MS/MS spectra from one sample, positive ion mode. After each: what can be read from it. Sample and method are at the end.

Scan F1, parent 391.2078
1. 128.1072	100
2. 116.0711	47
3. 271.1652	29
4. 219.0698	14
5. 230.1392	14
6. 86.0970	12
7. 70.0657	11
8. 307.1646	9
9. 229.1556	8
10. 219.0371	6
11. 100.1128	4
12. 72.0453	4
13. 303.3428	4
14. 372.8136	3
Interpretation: Tentative composition C17H31N2O8+. This ion alone may not settle the call. (p = 0.59). Retention time: 67 s.
Peak assignments: 70.0657 C4H8N+ | 86.0970 C5H12N+ | 100.1128 C6H14N+ | 116.0711 C5H10NO2+ | 128.1072 C7H14NO+ | 229.1556 C11H21N2O3+ loss of C6H10O5 | 230.1392 C11H20NO4+ loss of C6H11NO4 | 271.1652 C13H23N2O4+ loss of C4H8O4

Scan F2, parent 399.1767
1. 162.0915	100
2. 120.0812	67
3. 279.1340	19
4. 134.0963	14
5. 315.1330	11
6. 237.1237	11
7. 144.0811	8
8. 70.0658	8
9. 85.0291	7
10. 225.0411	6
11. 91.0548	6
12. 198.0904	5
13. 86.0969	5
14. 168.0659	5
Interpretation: Likely formula C18H26N2O8 ([M+H]+, ion C18H27N2O8+). (p = 0.89). Retention time: 95 s.
Peak assignments: 70.0658 C4H8N+ | 85.0291 C4H5O2+ | 86.0969 C5H12N+ | 91.0548 C7H7+ | 120.0812 C8H10N+ | 134.0963 C9H12N+ | 144.0811 C10H10N+ | 162.0915 C10H12NO+ | 168.0659 C8H10NO3+ | 237.1237 C12H17N2O3+ loss of C6H10O5 | 279.1340 C14H19N2O4+ loss of C4H8O4 | 315.1330 C14H21NO7+•

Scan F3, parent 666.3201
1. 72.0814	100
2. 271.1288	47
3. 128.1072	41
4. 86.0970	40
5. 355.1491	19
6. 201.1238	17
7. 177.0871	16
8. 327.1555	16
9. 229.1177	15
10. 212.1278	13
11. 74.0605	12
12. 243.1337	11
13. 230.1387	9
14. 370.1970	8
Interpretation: Small ions: 128.1072 C7H14NO+, 86.0970 C5H12N+, 74.0605 C3H8NO+, 72.0814 C4H10N+. Often a marker: 86.0970 (leucine or isoleucine immonium); isomers are possible. No formula scored well. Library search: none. Retention time: 100 s.

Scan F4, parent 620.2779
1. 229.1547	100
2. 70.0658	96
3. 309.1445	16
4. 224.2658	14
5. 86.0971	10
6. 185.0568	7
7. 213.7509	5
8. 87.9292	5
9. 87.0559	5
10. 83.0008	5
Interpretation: Small ions: 87.0559 C3H7N2O+, 86.0971 C5H12N+, 70.0658 C4H8N+. Often a marker: 70.0658 (proline immonium); isomers are possible. Tentative formulas, best first: C25H42N5O13+ (score 0.12, explains 80%). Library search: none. Retention time: 112 s.

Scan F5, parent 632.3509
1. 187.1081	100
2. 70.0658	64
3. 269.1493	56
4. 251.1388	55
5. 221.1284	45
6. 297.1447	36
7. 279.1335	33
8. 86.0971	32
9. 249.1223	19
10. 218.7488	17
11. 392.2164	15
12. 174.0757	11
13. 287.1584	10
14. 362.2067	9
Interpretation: Small ions: 86.0971 C5H12N+, 70.0658 C4H8N+. Often a marker: 86.0971 (leucine or isoleucine immonium), 70.0658 (proline immonium); isomers are possible. No formula scored well. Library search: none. Retention time: 122 s.

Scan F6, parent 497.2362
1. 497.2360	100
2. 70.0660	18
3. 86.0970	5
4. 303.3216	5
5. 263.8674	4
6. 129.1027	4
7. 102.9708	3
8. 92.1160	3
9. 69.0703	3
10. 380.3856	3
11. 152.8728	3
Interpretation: Small ions: 129.1027 C6H13N2O+, 86.0970 C5H12N+, 69.0703 C5H9+. Often a marker: 86.0970 (leucine or isoleucine immonium); isomers are possible. No formula scored well. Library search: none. Retention time: 129 s.

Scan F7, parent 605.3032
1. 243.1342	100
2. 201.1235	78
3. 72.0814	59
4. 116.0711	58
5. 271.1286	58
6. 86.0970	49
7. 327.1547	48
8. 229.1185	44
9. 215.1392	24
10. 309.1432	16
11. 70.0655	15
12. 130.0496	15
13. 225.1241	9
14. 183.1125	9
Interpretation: Tentative composition C26H45N4O12+. (p = 0.57). Retention time: 129 s.
Peak assignments: 70.0655 C4H8N+ | 72.0814 C4H10N+ | 86.0970 C5H12N+ | 116.0711 C5H10NO2+ | 130.0496 C5H8NO3+ | 183.1125 C9H15N2O2+ | 201.1235 C9H17N2O3+ | 215.1392 C10H19N2O3+ | 225.1241 C11H17N2O3+ | 229.1185 C10H17N2O4+ | 243.1342 C11H19N2O4+

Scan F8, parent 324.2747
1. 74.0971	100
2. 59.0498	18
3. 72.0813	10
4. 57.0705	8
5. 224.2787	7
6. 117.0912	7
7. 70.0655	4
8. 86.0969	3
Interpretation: Tentative composition C16H38NO5+. (p = 0.66). Retention time: 131 s.
Peak assignments: 57.0705 C4H9+ | 59.0498 C3H7O+ | 117.0912 C6H13O2+

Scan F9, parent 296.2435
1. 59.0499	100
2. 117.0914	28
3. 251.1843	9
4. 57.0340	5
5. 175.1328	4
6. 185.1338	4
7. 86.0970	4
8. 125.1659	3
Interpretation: Likely formula C14H30O5 ([M+NH4]+, ion C14H34NO5+). (p = 0.71). Retention time: 132 s.
Peak assignments: 57.0340 C3H5O+ | 59.0499 C3H7O+ | 117.0914 C6H13O2+ loss of C8H21NO3
Structure candidates for C14H30O5 [M+NH4]+, most likely first: 0.27 CCOCC(C)OCC(C)OCC(C)OCC(C)O | 0.08 2-[2-[2-(2-ethoxypropoxy)propoxy]propoxy]propan-1-ol, CCOC(C)COC(C)COC(C)COC(C)CO | 0.03 CCOCCCOCCCOCCCOCCCO (in silico) | 0.62 something else

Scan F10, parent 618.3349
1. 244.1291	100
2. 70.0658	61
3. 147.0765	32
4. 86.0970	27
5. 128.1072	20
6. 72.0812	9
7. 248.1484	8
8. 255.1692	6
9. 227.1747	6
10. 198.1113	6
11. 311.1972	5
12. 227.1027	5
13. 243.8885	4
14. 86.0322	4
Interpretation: Small ions: 147.0765 C5H11N2O3+, 128.1072 C7H14NO+, 86.0970 C5H12N+, 72.0812 C4H10N+, 70.0658 C4H8N+. Often a marker: 86.0970 (leucine or isoleucine immonium), 70.0658 (proline immonium); isomers are possible. No formula scored well. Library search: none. Retention time: 136 s.

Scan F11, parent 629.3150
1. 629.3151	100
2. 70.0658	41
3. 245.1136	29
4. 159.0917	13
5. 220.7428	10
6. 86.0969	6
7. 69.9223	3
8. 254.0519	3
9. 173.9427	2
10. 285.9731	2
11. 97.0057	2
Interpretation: Small ions: 159.0917 C10H11N2+, 86.0969 C5H12N+, 70.0658 C4H8N+. Often a marker: 159.0917 (tryptophan immonium), 70.0658 (proline immonium); isomers are possible. No formula scored well. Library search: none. Retention time: 149 s.

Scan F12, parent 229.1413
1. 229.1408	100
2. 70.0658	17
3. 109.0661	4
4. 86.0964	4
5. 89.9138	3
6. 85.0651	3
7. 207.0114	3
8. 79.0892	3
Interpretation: Small ions: 86.0964 C5H12N+, 70.0658 C4H8N+. Often a marker: 86.0964 (leucine or isoleucine immonium), 70.0658 (proline immonium); isomers are possible. No formula scored well. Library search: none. Retention time: 152 s.

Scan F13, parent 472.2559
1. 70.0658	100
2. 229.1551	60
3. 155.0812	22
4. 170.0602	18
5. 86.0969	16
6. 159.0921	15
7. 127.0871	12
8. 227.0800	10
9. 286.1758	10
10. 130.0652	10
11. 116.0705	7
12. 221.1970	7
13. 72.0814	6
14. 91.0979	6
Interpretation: Likely formula C24H33N5O5 ([M+H]+, ion C24H34N5O5+). This scan alone may not settle the call. (p = 0.79). Retention time: 153 s.
Peak assignments: 70.0658 C4H8N+ | 72.0814 C4H10N+ | 86.0969 C5H12N+ | 116.0705 C5H10NO2+ | 127.0871 C6H11N2O+ | 130.0652 C9H8N+ | 155.0812 C7H11N2O2+ | 159.0921 C10H11N2+ | 170.0602 C11H8NO+ | 221.1970 C9H25N4O2+ | 229.1551 C11H21N2O3+
Structure candidates for C24H33N5O5 [M+H]+, most likely first: 0.08 CC(C)CC(N)C(=O)N1CCCC1C(=O)NC(Cc1c[nH]c2ccccc12)C(=O)NCC(=O)O (in silico) | 0.03 CCC(C)C(N)C(=O)N1CCCC1C(=O)NC(Cc1c[nH]c2ccccc12)C(=O)NCC(=O)O (in silico) | 0.89 something else

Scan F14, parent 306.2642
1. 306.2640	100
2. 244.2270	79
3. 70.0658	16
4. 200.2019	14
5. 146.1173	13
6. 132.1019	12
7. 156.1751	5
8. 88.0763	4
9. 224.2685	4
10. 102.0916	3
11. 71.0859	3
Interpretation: Tentatively 2-[2-[2-(2-hydroxyethoxy)ethyl-octylamino]ethoxy]ethanol, CCCCCCCCN(CCOCCO)CCOCCO (C16H35NO4, [M+H]+). (p = 0.58). Retention time: 161 s.
Peak assignments: 70.0658 C4H8N+ | 88.0763 C4H10NO+ | 102.0916 C5H12NO+ | 132.1019 C6H14NO2+ loss of C10H22O2 | 146.1173 C7H16NO2+ loss of C9H20O2 | 156.1751 C10H22N+ loss of C6H14O4 | 200.2019 C12H26NO+ loss of C4H10O3 | 244.2270 C14H30NO2+ loss of C2H6O2 | 306.2640 C16H36NO4+ precursor
Structure candidates for C16H35NO4 [M+H]+, most likely first: 0.58 2-[2-[2-(2-hydroxyethoxy)ethyl-octylamino]ethoxy]ethanol, CCCCCCCCN(CCOCCO)CCOCCO | 0.42 something else

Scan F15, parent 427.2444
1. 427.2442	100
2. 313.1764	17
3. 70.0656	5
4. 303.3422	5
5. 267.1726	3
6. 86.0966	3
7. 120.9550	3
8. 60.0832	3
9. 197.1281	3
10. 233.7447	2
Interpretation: Small ions: 86.0966 C5H12N+, 70.0656 C4H8N+. Often a marker: 86.0966 (leucine or isoleucine immonium), 70.0656 (proline immonium); isomers are possible. Tentative formulas, best first: C21H35N2O7+ (score 0.15, explains 44%). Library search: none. Retention time: 164 s.

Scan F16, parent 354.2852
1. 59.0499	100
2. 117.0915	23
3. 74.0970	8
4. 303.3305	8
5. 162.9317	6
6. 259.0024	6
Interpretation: Tentative composition C17H40NO6+. (p = 0.71). Retention time: 169 s.
Peak assignments: 59.0499 C3H7O+ | 74.0970 C4H12N+ | 117.0915 C6H13O2+

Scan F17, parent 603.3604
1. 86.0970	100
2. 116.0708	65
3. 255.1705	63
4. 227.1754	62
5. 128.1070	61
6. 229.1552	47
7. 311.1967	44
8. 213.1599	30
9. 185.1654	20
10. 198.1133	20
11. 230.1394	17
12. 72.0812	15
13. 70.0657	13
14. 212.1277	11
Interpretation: Small ions: 128.1070 C7H14NO+, 116.0708 C5H10NO2+, 86.0970 C5H12N+, 72.0812 C4H10N+, 70.0657 C4H8N+. Often a marker: 86.0970 (leucine or isoleucine immonium); isomers are possible. No formula scored well. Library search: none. Retention time: 172 s.

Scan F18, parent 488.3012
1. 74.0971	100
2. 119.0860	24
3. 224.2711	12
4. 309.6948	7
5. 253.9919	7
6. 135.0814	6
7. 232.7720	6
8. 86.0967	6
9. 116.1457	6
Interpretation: Small ions: 119.0860 C9H11+, 86.0967 C5H12N+, 74.0971 C4H12N+. No formula scored well. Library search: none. Retention time: 176 s.

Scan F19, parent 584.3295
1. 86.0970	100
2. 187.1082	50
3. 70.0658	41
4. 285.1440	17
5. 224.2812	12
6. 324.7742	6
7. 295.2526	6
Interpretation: Small ions: 86.0970 C5H12N+, 70.0658 C4H8N+. Often a marker: 86.0970 (leucine or isoleucine immonium), 70.0658 (proline immonium); isomers are possible. No formula scored well. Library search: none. Retention time: 177 s.

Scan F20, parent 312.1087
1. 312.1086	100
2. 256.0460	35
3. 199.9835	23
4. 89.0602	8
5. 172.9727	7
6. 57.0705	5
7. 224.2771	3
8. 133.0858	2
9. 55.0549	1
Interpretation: Tentative composition C14H18NO7+. This ion alone may not settle the call. (p = 0.53). Retention time: 178 s.
Peak assignments: 55.0549 C4H7+ | 57.0705 C4H9+ | 89.0602 C4H9O2+ | 133.0858 C6H13O3+ loss of C8H5NO4 | 256.0460 C10H10NO7+ loss of C4H8 | 312.1086 C14H18NO7+ precursor

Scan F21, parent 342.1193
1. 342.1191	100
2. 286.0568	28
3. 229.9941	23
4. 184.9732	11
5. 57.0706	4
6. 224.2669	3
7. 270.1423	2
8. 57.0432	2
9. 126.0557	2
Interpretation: Losses from the precursor: C4H8 to 286.0568. Small ions: 126.0557 C6H8NO2+. Tentative formulas, best first: C16H24NO3S2+ (score 0.41, explains 70%). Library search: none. Retention time: 182 s.

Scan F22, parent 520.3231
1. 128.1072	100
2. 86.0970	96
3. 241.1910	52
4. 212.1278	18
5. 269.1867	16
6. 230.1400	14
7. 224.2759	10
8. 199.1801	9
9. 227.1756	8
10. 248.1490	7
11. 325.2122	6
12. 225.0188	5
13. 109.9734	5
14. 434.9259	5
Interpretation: Small ions: 128.1072 C7H14NO+, 86.0970 C5H12N+. Often a marker: 86.0970 (leucine or isoleucine immonium); isomers are possible. No formula scored well. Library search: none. Retention time: 186 s.

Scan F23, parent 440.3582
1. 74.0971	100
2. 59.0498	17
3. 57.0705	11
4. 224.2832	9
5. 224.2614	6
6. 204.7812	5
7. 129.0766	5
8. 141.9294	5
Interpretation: Small ions: 74.0971 C4H12N+, 57.0705 C4H9+. No formula scored well. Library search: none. Retention time: 195 s.

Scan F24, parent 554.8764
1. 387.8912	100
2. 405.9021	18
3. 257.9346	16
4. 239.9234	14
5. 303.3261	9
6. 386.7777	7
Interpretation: Likely inorganic or metal-containing ion. (p = 0.80). Retention time: 201 s.

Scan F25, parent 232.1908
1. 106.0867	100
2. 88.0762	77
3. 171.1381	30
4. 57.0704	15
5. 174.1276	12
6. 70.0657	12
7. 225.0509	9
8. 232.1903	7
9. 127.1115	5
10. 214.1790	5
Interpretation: Likely N,N-bis(2-hydroxyethyl)octanamide, CCCCCCCC(=O)N(CCO)CCO (C12H25NO3, [M+H]+). Class: Fatty Acyls. (p = 0.77). Retention time: 206 s.
Peak assignments: 57.0704 C4H9+ loss of C8H17NO3 | 70.0657 C4H8N+ loss of C8H18O3 | 88.0762 C4H10NO+ loss of C8H16O2 | 106.0867 C4H12NO2+ loss of C8H14O | 127.1115 C8H15O+ loss of C4H11NO2 | 171.1381 C10H19O2+ loss of C2H7NO | 232.1903 C12H26NO3+ precursor
Structure candidates for C12H25NO3 [M+H]+, most likely first: 0.77 N,N-bis(2-hydroxyethyl)octanamide, CCCCCCCC(=O)N(CCO)CCO | 0.23 something else

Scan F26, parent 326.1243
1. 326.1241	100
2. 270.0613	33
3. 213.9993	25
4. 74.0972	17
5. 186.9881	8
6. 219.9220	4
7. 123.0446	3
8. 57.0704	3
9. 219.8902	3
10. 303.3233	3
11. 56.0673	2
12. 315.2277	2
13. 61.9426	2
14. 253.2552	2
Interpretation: Losses from the precursor: C4H8 to 270.0613, C8H13NO5 to 123.0446. Small ions: 123.0446 C7H7O2+, 57.0704 C4H9+. No formula scored well. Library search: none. Retention time: 207 s.

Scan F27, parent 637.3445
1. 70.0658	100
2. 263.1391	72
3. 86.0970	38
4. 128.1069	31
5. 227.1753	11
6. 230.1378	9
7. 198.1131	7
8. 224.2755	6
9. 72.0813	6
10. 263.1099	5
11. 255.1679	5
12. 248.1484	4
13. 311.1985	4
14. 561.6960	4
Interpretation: Small ions: 128.1069 C7H14NO+, 86.0970 C5H12N+, 72.0813 C4H10N+, 70.0658 C4H8N+. Often a marker: 86.0970 (leucine or isoleucine immonium), 70.0658 (proline immonium); isomers are possible. No formula scored well. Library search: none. Retention time: 207 s.

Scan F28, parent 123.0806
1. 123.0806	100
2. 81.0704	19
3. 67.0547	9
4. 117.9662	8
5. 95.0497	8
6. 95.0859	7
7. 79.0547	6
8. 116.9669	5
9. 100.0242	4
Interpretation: Likely formula C8H10O ([M+H]+, ion C8H11O+). (p = 0.89). Retention time: 209 s.
Peak assignments: 67.0547 C5H7+ loss of C3H4O | 79.0547 C6H7+ loss of C2H4O | 81.0704 C6H9+ loss of C2H2O | 95.0497 C6H7O+ loss of C2H4 | 95.0859 C7H11+ loss of CO | 123.0806 C8H11O+ precursor
Structure candidates for C8H10O [M+H]+, most likely first: 0.08 4-Ethylphenol, CCc1ccc(O)cc1 | 0.05 2-Ethylphenol, CCc1ccccc1O | 0.05 3-Ethylphenol, CCc1cccc(O)c1 | 0.82 something else

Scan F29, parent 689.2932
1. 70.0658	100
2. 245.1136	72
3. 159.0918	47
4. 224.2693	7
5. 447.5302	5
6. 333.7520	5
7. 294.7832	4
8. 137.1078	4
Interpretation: Likely formula C35H40N6O9 ([M+H]+, ion C35H41N6O9+). (p = 0.86). Retention time: 213 s.
Peak assignments: 70.0658 C4H8N+ | 137.1078 C8H13N2+ | 159.0918 C10H11N2+ | 245.1136 C10H17N2O5+

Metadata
The study covers: Botrytis cinerea, Bacillus subtilis
Acquired on: Q Exactive HF
Method: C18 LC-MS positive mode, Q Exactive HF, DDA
Study: Botrytis-Bacillus - Interaction
